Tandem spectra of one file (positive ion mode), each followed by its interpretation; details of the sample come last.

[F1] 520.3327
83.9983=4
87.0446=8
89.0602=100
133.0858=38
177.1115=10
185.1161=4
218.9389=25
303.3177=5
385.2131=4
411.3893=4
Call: By mass alone: 133.0858 C6H13O3+, 89.0602 C4H9O2+, 87.0446 C4H7O2+. Commonly read as 133.0858 (polyethylene glycol unit), 89.0602 (polyethylene glycol unit), though other structures fit. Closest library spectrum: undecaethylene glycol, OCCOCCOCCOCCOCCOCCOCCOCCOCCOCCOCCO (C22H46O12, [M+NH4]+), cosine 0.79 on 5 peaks; too weak to name it. It comes off at 228 s.

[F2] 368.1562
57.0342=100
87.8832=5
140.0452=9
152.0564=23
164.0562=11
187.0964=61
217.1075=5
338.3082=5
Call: Tentatively CCC(=O)OCC(COC(=O)CC)OCn1cnc2c(=O)[nH]c(N)nc21 (C15H21N5O6, [M+H]+). It comes off at 264 s.
Possible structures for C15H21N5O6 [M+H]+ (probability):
  0.65 CCC(=O)OCC(COC(=O)CC)OCn1cnc2c(=O)[nH]c(N)nc21
  0.35 something else

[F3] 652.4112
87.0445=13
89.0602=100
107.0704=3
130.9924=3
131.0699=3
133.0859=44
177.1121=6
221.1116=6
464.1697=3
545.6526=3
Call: [M+NH4]+ of C28H58O15, probably HO-PEG14-OH, OCCOCCOCCOCCOCCOCCOCCOCCOCCOCCOCCOCCOCCOCCO. It comes off at 264 s.
Possible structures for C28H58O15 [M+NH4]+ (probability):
  0.86 HO-PEG14-OH, OCCOCCOCCOCCOCCOCCOCCOCCOCCOCCOCCOCCOCCOCCO
  0.14 something else

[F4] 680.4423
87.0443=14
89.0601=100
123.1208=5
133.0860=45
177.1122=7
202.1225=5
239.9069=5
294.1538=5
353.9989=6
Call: C30H66NO15+; most likely C30H62O15 as [M+NH4]+. No structure assigned. It comes off at 266 s.
Possible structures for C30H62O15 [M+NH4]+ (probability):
  0.43 CCOCCOCCOCCOCCOCCOCCOCCOCCOCCOCCOCCOCCOCCOCCO
  0.17 OCCOCCOCCOCCOCCOCCOCCCCOCCOCCOCCOCCOCCOCCOCCO
  0.40 something else

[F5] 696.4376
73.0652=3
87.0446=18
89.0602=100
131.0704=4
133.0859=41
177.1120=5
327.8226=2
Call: [M+NH4]+ of C30H62O16, probably HO-PEG15-OH, OCCOCCOCCOCCOCCOCCOCCOCCOCCOCCOCCOCCOCCOCCOCCO. It comes off at 275 s.
Possible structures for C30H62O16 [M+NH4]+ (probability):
  0.89 HO-PEG15-OH, OCCOCCOCCOCCOCCOCCOCCOCCOCCOCCOCCOCCOCCOCCOCCO
  0.11 something else

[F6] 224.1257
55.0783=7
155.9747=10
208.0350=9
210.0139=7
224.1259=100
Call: Tentative composition C10H19NNaO3+. This ion alone may not settle the call. It comes off at 276 s.

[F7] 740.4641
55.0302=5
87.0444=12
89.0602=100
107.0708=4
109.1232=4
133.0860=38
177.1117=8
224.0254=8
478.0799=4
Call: [M+NH4]+ of C32H66O17, probably HO-PEG16-OH, OCCOCCOCCOCCOCCOCCOCCOCCOCCOCCOCCOCCOCCOCCOCCOCCO. It comes off at 285 s.
Possible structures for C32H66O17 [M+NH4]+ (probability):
  0.83 HO-PEG16-OH, OCCOCCOCCOCCOCCOCCOCCOCCOCCOCCOCCOCCOCCOCCOCCOCCO
  0.17 something else

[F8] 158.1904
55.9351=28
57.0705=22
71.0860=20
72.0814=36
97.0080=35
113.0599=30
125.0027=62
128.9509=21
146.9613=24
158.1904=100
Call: C10H24N+; most likely C10H23N as [M+H]+. No structure assigned. It comes off at 339 s.

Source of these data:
Sample origin: Synechococcus elongatus
Mass spectrometer: Q Exactive HF
Study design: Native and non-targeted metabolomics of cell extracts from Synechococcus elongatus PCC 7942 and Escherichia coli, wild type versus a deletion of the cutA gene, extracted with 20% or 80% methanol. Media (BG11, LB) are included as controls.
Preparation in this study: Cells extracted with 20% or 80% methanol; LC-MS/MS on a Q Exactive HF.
Run details: genotype: wild type; extract: 20% methanol; strain: PCC 7942
Data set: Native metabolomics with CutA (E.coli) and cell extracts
